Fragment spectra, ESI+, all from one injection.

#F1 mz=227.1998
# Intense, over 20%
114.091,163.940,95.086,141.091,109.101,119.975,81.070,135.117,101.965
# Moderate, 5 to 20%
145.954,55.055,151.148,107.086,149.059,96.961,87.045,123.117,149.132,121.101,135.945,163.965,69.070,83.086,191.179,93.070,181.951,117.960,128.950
Ion formula probably C14H27O2+. Some main peaks are unassigned, so the spectrum may be mixed. RT = 550 s

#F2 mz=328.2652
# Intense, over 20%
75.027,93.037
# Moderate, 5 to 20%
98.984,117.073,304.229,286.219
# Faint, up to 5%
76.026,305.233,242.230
Candidate ion formulas, none certain: C19H38NOS+ (61% of fragment height). RT = 552 s

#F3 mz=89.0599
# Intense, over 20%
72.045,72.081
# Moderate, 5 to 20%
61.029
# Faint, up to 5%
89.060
Ion formula probably C4H9O2+. May be an in-source fragment. Some main peaks are unassigned, so the spectrum may be mixed. RT = 553 s

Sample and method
Listed for the study as a whole: Bacteria, Fungi
MS platform: Q Exactive Plus
Preparation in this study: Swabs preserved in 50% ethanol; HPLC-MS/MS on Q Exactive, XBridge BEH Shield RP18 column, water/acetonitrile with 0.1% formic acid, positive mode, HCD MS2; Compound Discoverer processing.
Material: building material coupon swab
Setting: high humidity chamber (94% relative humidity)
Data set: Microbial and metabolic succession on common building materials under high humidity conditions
Keywords: metabolomics, built environment
